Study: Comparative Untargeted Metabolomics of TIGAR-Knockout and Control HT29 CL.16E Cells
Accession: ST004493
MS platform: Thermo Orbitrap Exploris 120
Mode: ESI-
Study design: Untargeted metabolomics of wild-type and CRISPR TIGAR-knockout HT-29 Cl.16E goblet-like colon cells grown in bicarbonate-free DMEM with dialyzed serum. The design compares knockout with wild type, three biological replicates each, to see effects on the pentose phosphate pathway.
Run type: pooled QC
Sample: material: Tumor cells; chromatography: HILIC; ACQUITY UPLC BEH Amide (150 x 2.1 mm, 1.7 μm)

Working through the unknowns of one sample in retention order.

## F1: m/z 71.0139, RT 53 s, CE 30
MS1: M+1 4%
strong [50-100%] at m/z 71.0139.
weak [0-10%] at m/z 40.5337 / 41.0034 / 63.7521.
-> Losses from the precursor: CH2O to 41.0034. Composition C3H3O2-; not identified further. A better scan would help confirm this.

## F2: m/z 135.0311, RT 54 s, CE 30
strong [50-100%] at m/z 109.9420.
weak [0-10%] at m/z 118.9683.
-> Best ion formula, uncertain: C5H3N4O-. Some main peaks are unassigned, so the spectrum may be mixed. The spectrum may be mixed.

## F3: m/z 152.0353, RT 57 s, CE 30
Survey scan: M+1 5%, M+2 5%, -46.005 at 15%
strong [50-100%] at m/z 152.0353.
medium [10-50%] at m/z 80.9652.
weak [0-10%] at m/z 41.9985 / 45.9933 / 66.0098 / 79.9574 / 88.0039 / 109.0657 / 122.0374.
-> Composition C7H6NO3-; not identified further.

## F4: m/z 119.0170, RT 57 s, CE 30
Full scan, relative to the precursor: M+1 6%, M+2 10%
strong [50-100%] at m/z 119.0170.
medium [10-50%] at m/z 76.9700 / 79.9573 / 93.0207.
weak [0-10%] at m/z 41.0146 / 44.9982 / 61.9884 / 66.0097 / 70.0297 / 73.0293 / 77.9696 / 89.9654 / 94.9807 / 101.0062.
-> Losses from the precursor: H2O to 101.0062, C3H6 to 76.9700. Fragments with one fitting formula: 73.0293 C3H5O2-.

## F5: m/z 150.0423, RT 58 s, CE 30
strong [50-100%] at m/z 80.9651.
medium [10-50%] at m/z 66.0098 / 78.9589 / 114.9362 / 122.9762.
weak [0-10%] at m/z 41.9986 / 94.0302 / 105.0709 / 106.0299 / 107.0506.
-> Ion C5H4N5O-, likely [M-H]- of C5H5N5O; structure open. Some main peaks are unassigned, so the spectrum may be mixed.

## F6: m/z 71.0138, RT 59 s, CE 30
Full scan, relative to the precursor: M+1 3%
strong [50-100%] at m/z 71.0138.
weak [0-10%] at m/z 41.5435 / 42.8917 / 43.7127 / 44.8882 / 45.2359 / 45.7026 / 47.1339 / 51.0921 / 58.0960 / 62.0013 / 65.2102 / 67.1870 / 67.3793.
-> Best ion formula, uncertain: C3H3O2-.

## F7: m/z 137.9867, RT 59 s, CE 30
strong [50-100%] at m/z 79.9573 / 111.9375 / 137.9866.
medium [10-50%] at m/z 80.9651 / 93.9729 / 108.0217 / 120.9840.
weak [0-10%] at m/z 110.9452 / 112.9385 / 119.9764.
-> Reads as inorganic or metal-containing ion. The spectrum may be mixed.

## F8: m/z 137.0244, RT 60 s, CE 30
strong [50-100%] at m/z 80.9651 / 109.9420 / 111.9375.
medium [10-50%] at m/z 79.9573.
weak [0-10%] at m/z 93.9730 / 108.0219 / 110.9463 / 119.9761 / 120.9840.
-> Best ion formula, uncertain: C7H5O3-. Some main peaks are unassigned, so the spectrum may be mixed. The spectrum may be mixed.

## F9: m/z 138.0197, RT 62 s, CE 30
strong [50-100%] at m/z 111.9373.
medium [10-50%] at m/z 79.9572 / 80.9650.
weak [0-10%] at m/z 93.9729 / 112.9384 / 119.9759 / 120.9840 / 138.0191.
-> Reads as inorganic or metal-containing ion. The spectrum may be mixed.

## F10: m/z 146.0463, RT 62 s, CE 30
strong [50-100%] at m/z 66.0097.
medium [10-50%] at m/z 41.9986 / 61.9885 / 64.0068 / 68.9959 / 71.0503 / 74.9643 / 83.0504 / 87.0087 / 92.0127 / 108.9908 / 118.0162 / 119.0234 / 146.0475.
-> Composition C5H8NO4-; not identified further. The spectrum may be mixed.

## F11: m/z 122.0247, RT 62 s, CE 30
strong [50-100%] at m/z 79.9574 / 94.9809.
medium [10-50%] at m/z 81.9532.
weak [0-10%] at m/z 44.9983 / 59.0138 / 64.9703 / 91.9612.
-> Best ion formula, uncertain: C6H4NO2-. Some main peaks are unassigned, so the spectrum may be mixed. The spectrum may be mixed.

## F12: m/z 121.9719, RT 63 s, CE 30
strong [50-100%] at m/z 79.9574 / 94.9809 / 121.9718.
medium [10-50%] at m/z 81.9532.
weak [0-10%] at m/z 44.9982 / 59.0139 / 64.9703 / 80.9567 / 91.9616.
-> Reads as inorganic or metal-containing ion.

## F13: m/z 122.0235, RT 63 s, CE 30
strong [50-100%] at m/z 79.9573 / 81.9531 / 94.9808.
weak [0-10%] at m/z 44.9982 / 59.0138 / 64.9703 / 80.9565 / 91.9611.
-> Reads as inorganic or metal-containing ion. The spectrum may be mixed.

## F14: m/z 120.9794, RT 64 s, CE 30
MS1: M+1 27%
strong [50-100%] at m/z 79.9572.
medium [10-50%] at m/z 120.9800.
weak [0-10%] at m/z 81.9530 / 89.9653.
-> Ion C2H2NO3S-, likely [M-H]- of C2H3NO3S; structure open. The selected precursor is its M+1 isotope peak.

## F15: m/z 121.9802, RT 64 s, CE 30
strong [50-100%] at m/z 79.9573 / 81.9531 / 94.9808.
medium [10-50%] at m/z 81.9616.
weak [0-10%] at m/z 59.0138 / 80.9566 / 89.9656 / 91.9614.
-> Reads as inorganic or metal-containing ion. The spectrum may be mixed.

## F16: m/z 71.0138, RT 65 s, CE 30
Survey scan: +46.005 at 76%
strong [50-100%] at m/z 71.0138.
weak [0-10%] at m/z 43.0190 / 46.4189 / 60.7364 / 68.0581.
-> Losses from the precursor: CO to 43.0190. Composition C3H3O2-; not identified further. Possibly formed in the source.

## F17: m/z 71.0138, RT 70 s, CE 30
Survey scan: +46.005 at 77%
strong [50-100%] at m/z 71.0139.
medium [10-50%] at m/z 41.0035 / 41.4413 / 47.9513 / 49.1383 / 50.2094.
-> Losses from the precursor: CH2O to 41.0035. Composition C3H3O2-; not identified further. Possibly formed in the source.

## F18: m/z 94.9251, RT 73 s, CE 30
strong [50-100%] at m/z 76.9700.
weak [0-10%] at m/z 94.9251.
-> Reads as inorganic or metal-containing ion. A better scan would help confirm this. The spectrum may be mixed.

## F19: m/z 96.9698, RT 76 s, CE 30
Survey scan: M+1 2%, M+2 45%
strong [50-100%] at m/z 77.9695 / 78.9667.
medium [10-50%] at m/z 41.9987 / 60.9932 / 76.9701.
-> Reads as inorganic or metal-containing ion.

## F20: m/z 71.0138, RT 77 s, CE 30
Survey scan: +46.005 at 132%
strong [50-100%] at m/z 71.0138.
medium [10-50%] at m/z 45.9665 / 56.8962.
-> Composition C3H3O2-; not identified further. Possibly formed in the source.

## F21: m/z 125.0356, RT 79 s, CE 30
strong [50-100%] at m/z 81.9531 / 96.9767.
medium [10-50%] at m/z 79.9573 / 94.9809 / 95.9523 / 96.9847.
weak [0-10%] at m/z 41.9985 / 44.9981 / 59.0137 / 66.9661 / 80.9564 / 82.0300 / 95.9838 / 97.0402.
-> Best ion formula, uncertain: C5H5N2O2-. The spectrum may be mixed.

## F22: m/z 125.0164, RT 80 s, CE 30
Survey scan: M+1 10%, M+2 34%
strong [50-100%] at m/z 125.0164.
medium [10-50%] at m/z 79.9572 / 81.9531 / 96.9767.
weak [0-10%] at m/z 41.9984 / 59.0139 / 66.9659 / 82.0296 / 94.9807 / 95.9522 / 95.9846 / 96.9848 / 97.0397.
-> Reads as inorganic or metal-containing ion.

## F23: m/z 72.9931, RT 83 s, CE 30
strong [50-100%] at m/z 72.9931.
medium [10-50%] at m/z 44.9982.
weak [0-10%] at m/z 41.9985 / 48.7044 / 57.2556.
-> Losses from the precursor: CO to 44.9982. Ion C2HO3-, likely [M-H]- of C2H2O3; structure open.
Candidates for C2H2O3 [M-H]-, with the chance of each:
glyoxylate, O=CC(=O)O: 38%
3-hydroxyoxiran-2-one, O=C1OC1O: 5%
2,4-dioxabicyclo[1.1.0]butan-1-ol, OC12OC1O2: 5%
dioxet-3-ol, Oc1coo1: 3%
none of these: 49%

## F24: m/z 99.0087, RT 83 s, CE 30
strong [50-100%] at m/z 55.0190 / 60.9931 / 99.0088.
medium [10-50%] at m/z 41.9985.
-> Losses from the precursor: CO2 to 55.0190. Ion C4H3O3-, likely [M-H]- of C4H4O3; structure open. The spectrum may be mixed.
Candidates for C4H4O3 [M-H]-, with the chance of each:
Succinic anhydride, O=C1CCC(=O)O1: 25%
3-methyloxirene-2-carboxylic acid, CC1=C(C(=O)O)O1: 3%
none of these: 72%

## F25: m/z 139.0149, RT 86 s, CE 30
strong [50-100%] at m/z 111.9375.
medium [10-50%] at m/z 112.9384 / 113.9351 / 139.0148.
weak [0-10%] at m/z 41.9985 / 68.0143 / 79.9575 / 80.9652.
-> Best ion formula, uncertain: C5H3N2O3-. The spectrum may be mixed.

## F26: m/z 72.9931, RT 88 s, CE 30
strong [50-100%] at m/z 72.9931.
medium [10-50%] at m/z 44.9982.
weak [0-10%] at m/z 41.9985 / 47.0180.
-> Losses from the precursor: CO to 44.9982. Composition C2HO3-; not identified further. The spectrum may be mixed.
Candidates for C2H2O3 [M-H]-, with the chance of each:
glyoxylate, O=CC(=O)O: 30%
none of these: 70%

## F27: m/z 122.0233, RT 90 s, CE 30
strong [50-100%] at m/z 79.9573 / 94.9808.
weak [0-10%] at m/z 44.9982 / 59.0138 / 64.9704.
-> Reads as inorganic or metal-containing ion. The spectrum may be mixed.

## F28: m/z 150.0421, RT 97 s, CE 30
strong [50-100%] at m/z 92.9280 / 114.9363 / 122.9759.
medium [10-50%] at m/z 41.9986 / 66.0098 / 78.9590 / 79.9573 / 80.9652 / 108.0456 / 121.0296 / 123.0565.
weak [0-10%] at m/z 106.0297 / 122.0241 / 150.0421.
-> Best ion formula, uncertain: C5H4N5O-. This spectrum alone may not be enough to confirm it. Some main peaks are unassigned, so the spectrum may be mixed. The spectrum may be mixed.

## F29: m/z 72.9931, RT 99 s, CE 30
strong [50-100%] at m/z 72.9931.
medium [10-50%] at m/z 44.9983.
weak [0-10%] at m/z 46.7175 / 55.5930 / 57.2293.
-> Losses from the precursor: CO to 44.9983. Composition C2HO3-; not identified further. A better scan would help confirm this. The spectrum may be mixed.
Candidates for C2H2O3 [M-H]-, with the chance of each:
glyoxylate, O=CC(=O)O: 27%
none of these: 73%
